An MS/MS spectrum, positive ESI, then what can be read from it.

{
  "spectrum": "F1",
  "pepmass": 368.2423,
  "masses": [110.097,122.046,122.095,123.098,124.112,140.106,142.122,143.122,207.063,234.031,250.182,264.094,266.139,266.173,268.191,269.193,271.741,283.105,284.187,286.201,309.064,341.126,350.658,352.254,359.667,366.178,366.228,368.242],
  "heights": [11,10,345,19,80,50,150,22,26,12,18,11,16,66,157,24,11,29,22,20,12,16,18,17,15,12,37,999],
  "assignment": ["","","C8H12N+","","C8H14N+","C8H14NO+","C8H16NO+","","","","C15H24NO2+","","C14H20NO4+","C15H24NO3+","C15H26NO3+","","","","C15H26NO4+","C15H28NO4+","","","","","","","","precursor"]
}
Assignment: Likely formula C20H33NO5 ([M+H]+, ion C20H34NO5+). RT 195 s.
Ranked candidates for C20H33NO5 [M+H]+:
  CC=C(C)C(=O)OC(C)C(O)(C(=O)OCC1CCN2CCCC12)C(C)C 0.12
  CC(C)CC(=O)OC(C)C(O)(C(=O)OCC1=CCN2CCCC12)C(C)C (in silico) 0.11
  other 0.77

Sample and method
Organism: Citrus sinensis
Mass spectrometer: maXis 4G
Study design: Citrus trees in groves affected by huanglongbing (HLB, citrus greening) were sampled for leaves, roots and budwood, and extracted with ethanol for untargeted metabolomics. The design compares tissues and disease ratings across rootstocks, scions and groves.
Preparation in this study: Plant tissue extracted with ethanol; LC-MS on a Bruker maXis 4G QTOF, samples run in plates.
Strain: Ruby Red
Health: Sick
Material: Roots
Hlb disease rating: 4.5
Genotype: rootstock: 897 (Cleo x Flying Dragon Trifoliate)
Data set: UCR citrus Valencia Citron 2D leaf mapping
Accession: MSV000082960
